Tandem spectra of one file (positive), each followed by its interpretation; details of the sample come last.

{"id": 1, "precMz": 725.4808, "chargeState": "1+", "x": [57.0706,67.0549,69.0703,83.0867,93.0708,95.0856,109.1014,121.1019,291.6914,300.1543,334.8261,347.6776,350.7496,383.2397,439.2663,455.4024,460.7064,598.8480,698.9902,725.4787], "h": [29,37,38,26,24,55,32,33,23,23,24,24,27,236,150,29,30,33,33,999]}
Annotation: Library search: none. No formula scored well. By mass alone: 121.1019 C9H13+, 109.1014 C8H13+, 95.0856 C7H11+, 69.0703 C5H9+, 67.0549 C5H7+, 57.0706 C4H9+. Retention 7.7 min.

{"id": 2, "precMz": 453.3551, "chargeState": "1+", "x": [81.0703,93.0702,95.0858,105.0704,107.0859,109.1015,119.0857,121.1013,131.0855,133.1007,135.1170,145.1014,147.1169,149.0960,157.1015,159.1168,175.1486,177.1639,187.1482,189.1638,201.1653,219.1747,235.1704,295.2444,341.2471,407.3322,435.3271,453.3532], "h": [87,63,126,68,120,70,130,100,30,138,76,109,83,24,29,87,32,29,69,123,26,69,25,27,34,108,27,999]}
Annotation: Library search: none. No formula scored well. By mass alone: 159.1168 C12H15+, 157.1015 C12H13+, 149.0960 C10H13O+, 147.1169 C11H15+, 145.1014 C11H13+, 135.1170 C10H15+, 133.1007 C10H13+, 131.0855 C10H11+, 121.1013 C9H13+, 119.0857 C9H11+, 109.1015 C8H13+, 107.0859 C8H11+, 105.0704 C8H9+, 95.0858 C7H11+, 93.0702 C7H9+, 81.0703 C6H9+. Retention 8.0 min.

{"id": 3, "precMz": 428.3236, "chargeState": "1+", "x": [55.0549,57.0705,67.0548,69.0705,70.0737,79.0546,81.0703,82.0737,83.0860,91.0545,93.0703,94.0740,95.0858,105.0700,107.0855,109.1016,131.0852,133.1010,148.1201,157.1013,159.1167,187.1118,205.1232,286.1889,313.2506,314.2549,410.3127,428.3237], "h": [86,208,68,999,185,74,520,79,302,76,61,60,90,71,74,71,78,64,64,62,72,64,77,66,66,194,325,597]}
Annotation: The ion is C28H43O3+. The selected precursor is its M+1 isotope peak. (p = 0.98). Retention 7.9 min.

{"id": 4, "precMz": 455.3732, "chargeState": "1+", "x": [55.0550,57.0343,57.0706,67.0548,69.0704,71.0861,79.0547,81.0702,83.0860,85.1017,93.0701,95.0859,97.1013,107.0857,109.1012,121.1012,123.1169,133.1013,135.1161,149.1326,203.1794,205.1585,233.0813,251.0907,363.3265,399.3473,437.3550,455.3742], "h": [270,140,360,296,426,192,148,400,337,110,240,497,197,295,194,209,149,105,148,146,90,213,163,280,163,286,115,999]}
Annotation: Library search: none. Formula candidates: C27H51O5+ (score 0.78, explains 86%). Top candidate: [M+H]+ of C27H50O5. Assuming C27H51O5+: peaks explained: 399.3473 C24H47O4+, 363.3265 C24H43O2+, 205.1585 C14H21O+, 203.1794 C15H23+, 149.1326 C11H17+, 135.1161 C10H15+, 133.1013 C10H13+, 123.1169 C9H15+, 121.1012 C9H13+, 109.1012 C8H13+, 107.0857 C8H11+, 97.1013 C7H13+, 95.0859 C7H11+, 93.0701 C7H9+, 85.1017 C6H13+, 83.0860 C6H11+, 81.0702 C6H9+, 79.0547 C6H7+, 71.0861 C5H11+, 69.0704 C5H9+, 67.0548 C5H7+, 57.0706 C4H9+, 57.0343 C3H5O+, 55.0550 C4H7+. Retention 8.1 min.

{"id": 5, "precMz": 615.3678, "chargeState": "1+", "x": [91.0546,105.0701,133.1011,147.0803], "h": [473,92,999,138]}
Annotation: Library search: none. Formula candidates: C39H51O6+ (score 0.73, explains 100%). Top candidate: [M+H]+ of C39H50O6. Assuming C39H51O6+: assigned ions: 147.0803 C10H11O+, 133.1011 C10H13+, 105.0701 C8H9+, 91.0546 C7H7+. Retention 7.5 min.

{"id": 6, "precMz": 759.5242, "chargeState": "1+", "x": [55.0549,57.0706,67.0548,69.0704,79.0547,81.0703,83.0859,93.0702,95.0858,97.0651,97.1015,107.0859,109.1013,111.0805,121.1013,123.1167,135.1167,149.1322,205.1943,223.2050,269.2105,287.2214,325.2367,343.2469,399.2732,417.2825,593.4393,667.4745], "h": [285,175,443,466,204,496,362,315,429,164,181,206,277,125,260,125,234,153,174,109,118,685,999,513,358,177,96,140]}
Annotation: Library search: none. Formula candidates: C41H75O12+ (score 0.53, explains 96%). Top candidate: [M+H]+ of C41H74O12. Assuming C41H75O12+: fragment formulas: 593.4393 C35H61O7+, 399.2732 C22H39O6+, 343.2469 C19H35O5+, 325.2367 C19H33O4+, 287.2214 C16H31O4+, 269.2105 C16H29O3+, 223.2050 C15H27O+, 205.1943 C15H25+, 149.1322 C11H17+, 135.1167 C10H15+, 123.1167 C9H15+, 121.1013 C9H13+, 111.0805 C7H11O+, 109.1013 C8H13+, 107.0859 C8H11+, 97.1015 C7H13+, 97.0651 C6H9O+, 95.0858 C7H11+, 93.0702 C7H9+, 83.0859 C6H11+, 81.0703 C6H9+, 79.0547 C6H7+, 69.0704 C5H9+, 67.0548 C5H7+, 57.0706 C4H9+, 55.0549 C4H7+. Retention 7.4 min.

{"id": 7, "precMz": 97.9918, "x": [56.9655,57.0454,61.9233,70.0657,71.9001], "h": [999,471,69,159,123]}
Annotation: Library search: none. No formula scored well. Retention 8.3 min.

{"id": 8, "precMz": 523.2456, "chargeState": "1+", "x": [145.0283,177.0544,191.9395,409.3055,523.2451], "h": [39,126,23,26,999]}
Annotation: [M+K]+ of C29H40O6, probably CCCc1ccc(C2OC(C(O)CO)C3OC(c4ccc(CCC)cc4)OC(CCC)C3O2)cc1. This ion alone may not settle the call. (p = 0.73). Retention 7.6 min.
Peak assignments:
145.0283 C9H5O2+
177.0544 C10H9O3+
523.2451 C29H40KO6+ precursor

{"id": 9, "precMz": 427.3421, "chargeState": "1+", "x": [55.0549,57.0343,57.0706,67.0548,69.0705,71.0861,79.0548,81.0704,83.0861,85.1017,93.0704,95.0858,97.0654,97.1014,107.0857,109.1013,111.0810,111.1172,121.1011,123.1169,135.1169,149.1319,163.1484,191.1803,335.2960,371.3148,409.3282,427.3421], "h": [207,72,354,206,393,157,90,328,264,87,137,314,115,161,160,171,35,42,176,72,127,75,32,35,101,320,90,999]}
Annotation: Best ion formula, uncertain: C25H47O5+. Retention 7.5 min.
Peak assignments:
55.0549 C4H7+
57.0343 C3H5O+
57.0706 C4H9+
67.0548 C5H7+
69.0705 C5H9+
71.0861 C5H11+
79.0548 C6H7+
81.0704 C6H9+
83.0861 C6H11+
85.1017 C6H13+
93.0704 C7H9+
95.0858 C7H11+
97.0654 C6H9O+
97.1014 C7H13+
107.0857 C8H11+
109.1013 C8H13+
111.0810 C7H11O+
111.1172 C8H15+
121.1011 C9H13+
123.1169 C9H15+
135.1169 C10H15+
149.1319 C11H17+
163.1484 C12H19+
191.1803 C14H23+
335.2960 C22H39O2+ loss of C3H8O3
371.3148 C22H43O4+ loss of C3H4O
427.3421 C25H47O5+ precursor

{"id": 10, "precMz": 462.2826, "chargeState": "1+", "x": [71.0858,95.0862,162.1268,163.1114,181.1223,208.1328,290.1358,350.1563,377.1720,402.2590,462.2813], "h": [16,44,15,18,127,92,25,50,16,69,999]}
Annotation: Best ion formula, uncertain: C24H41NNaO6+. (p = 0.62). Retention 7.3 min.
Peak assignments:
71.0858 C5H11+
95.0862 C7H11+
163.1114 C11H15O+
181.1223 C11H17O2+
208.1328 C12H18NO2+
290.1358 C14H21NNaO4+ loss of C10H20O2
350.1563 C16H25NNaO6+ loss of C8H16
462.2813 C24H41NNaO6+ precursor

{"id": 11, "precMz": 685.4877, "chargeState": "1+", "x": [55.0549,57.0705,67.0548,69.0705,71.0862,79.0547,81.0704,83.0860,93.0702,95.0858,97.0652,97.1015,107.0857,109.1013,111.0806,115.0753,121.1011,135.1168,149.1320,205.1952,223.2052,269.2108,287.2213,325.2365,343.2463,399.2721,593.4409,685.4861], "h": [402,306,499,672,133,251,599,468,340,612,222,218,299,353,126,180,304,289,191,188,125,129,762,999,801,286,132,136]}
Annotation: The ion at 343.2463 would be the monomer if this is a proton-bound dimer. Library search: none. No formula scored well. By mass alone: 149.1320 C11H17+, 135.1168 C10H15+, 121.1011 C9H13+, 115.0753 C6H11O2+, 111.0806 C7H11O+, 109.1013 C8H13+, 107.0857 C8H11+, 97.1015 C7H13+, 97.0652 C6H9O+, 95.0858 C7H11+, 93.0702 C7H9+, 83.0860 C6H11+, 81.0704 C6H9+, 79.0547 C6H7+, 71.0862 C5H11+, 69.0705 C5H9+, 67.0548 C5H7+, 57.0705 C4H9+, 55.0549 C4H7+. Retention 7.7 min.

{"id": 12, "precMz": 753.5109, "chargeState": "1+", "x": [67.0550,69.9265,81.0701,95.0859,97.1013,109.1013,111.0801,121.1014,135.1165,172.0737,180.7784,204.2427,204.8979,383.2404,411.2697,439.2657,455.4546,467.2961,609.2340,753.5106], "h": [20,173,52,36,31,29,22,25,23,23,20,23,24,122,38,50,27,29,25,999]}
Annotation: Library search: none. No formula scored well. By mass alone: 135.1165 C10H15+, 121.1014 C9H13+, 109.1013 C8H13+, 97.1013 C7H13+, 95.0859 C7H11+, 81.0701 C6H9+, 67.0550 C5H7+. Retention 8.2 min.

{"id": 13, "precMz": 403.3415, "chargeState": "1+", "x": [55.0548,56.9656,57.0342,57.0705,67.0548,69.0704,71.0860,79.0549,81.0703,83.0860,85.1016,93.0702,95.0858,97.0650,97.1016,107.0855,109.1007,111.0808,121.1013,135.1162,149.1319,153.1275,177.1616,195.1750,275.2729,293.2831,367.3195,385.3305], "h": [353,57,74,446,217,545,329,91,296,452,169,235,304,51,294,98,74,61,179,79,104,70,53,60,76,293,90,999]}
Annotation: A weak lead: MG 20:0;O, C23H46O5, [M+H]+. (p = 0.50). Retention 7.2 min.
Peak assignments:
55.0548 C4H7+
57.0342 C3H5O+
57.0705 C4H9+
67.0548 C5H7+
69.0704 C5H9+
71.0860 C5H11+
79.0549 C6H7+
81.0703 C6H9+
83.0860 C6H11+
85.1016 C6H13+
93.0702 C7H9+
95.0858 C7H11+
97.0650 C6H9O+
97.1016 C7H13+
107.0855 C8H11+
109.1007 C8H13+
111.0808 C7H11O+
121.1013 C9H13+
135.1162 C10H15+
149.1319 C11H17+
153.1275 C10H17O+
195.1750 C13H23O+
275.2729 C20H35+ loss of C3H12O5
293.2831 C20H37O+ loss of C3H10O4
367.3195 C23H43O3+ loss of 2 H2O
385.3305 C23H45O4+ loss of H2O

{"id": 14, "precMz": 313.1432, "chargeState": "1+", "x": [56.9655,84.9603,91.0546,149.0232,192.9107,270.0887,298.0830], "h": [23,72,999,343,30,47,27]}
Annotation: [M+H]+ of C19H20O4; probably Benzyl butyl phthalate, CCCCOC(=O)c1ccccc1C(=O)OCc1ccccc1 or a near isomer. Class: Benzene and substituted derivatives. (p = 0.80). Retention 6.7 min.
Peak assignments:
91.0546 C7H7+
149.0232 C8H5O3+ loss of C11H16O
Chance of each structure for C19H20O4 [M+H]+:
Benzyl butyl phthalate, CCCCOC(=O)c1ccccc1C(=O)OCc1ccccc1, p=0.80
none of these, p=0.20

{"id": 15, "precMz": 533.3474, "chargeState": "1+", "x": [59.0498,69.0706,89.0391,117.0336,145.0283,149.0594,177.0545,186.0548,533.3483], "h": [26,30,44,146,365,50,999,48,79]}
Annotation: [M+H]+ of C31H48O7; a weak lead is CCCCCCCCC=CCCCCCCCC(=O)OC(CO)COC(=O)C=Cc1ccc(O)c(OC)c1 or something close to it. (p = 0.50). Retention 7.7 min.
Peak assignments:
89.0391 C7H5+
117.0336 C8H5O+
145.0283 C9H5O2+
149.0594 C9H9O2+
177.0545 C10H9O3+
533.3483 C31H49O7+ precursor
Chance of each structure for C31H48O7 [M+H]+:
CCCCCCCCC=CCCCCCCCC(=O)OC(CO)COC(=O)C=Cc1ccc(O)c(OC)c1, p=0.13
CCCCCCCCC=CCCCCCCCC(=O)OCC(O)COC(=O)C=Cc1ccc(O)c(OC)c1, p=0.12
none of these, p=0.75

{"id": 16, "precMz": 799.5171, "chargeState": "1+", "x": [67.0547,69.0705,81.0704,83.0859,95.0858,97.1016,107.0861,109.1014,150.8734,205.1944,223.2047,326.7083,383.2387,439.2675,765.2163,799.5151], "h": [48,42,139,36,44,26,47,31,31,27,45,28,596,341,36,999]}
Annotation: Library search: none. No formula scored well. By mass alone: 109.1014 C8H13+, 107.0861 C8H11+, 95.0858 C7H11+, 83.0859 C6H11+, 81.0704 C6H9+, 69.0705 C5H9+, 67.0547 C5H7+. Retention 7.4 min.

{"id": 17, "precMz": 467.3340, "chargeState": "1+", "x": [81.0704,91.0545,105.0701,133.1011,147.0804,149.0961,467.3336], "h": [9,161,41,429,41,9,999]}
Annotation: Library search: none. Formula candidates: C25H48NaO6+ (score 0.26, explains 96%). By mass alone: 133.1011 C10H13+, 105.0701 C8H9+, 91.0545 C7H7+. Often a marker: 91.0545 (benzyl or tropylium); isomers are possible. Retention 7.6 min.

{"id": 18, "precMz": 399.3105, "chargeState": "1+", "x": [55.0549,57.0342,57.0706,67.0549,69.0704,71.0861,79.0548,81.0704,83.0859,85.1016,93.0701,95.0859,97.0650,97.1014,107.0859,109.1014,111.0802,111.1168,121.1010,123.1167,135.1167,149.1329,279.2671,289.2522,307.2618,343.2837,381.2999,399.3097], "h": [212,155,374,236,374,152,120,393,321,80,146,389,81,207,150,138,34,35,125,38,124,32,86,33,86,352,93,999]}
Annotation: C23H43O5+; most likely C23H42O5 as [M+H]+. No structure assigned. (p = 0.96). Retention 6.8 min.
Peak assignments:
55.0549 C4H7+
57.0342 C3H5O+
57.0706 C4H9+
67.0549 C5H7+
69.0704 C5H9+
71.0861 C5H11+
79.0548 C6H7+
81.0704 C6H9+
83.0859 C6H11+
85.1016 C6H13+
93.0701 C7H9+
95.0859 C7H11+
97.0650 C6H9O+
97.1014 C7H13+
107.0859 C8H11+
109.1014 C8H13+
111.0802 C7H11O+
111.1168 C8H15+
121.1010 C9H13+
123.1167 C9H15+
135.1167 C10H15+
149.1329 C11H17+
289.2522 C20H33O+ loss of C3H10O4
343.2837 C20H39O4+ loss of C3H4O
381.2999 C23H41O4+ loss of H2O
399.3097 C23H43O5+ precursor

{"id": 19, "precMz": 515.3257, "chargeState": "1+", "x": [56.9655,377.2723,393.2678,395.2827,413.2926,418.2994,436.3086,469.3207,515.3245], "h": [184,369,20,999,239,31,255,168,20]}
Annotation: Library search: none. Formula candidates: C33H43N2O3+ (score 0.30, explains 79%); C26H48N2O6P+ (score 0.09, explains 78%). Neutral losses: CH2O2 to 469.3207. Retention 7.9 min.

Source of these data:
Acquired on: Q Exactive Plus
Setting: city: Ladera Ranch
Method: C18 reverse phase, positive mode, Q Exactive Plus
State: CA
Extract: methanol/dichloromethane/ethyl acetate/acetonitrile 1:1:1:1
Material: backyard soil
Study: Universtiy of Oklahoma USA soils 2019
